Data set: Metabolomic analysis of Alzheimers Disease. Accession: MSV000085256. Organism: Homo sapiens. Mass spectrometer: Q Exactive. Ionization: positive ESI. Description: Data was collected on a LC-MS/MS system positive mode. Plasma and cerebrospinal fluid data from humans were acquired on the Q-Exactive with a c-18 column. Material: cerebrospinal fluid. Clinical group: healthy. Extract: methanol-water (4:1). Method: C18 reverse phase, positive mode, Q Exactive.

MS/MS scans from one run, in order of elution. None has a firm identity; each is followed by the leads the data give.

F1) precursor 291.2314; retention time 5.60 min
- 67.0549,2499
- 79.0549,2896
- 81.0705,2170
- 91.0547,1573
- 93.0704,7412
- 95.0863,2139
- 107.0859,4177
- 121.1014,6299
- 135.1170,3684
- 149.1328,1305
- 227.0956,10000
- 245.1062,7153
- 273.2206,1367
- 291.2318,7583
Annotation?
The ion is C19H31O2+. A better scan would help confirm this. Estimated probability 0.93.
Annotated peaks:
  291.2318 C19H31O2+ precursor
  149.1328 C11H17+
  135.1170 C10H15+
  121.1014 C9H13+
  107.0859 C8H11+
  95.0863 C7H11+
  93.0704 C7H9+
  91.0547 C7H7+
  81.0705 C6H9+
  79.0549 C6H7+
  67.0549 C5H7+

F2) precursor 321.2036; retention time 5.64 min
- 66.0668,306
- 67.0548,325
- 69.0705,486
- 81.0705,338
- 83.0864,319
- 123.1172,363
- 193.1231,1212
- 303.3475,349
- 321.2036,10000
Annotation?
Tentative composition C17H30NaO4+. This ion alone may not settle the call. Estimated probability 0.80.
Annotated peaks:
  321.2036 C17H30NaO4+ precursor
  193.1231 C12H17O2+
  123.1172 C9H15+
  83.0864 C6H11+
  81.0705 C6H9+
  69.0705 C5H9+
  67.0548 C5H7+

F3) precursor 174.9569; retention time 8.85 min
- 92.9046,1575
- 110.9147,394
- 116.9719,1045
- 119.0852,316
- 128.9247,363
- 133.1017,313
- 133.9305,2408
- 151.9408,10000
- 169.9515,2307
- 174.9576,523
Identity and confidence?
Likely inorganic or metal-containing ion. Estimated probability 0.80.
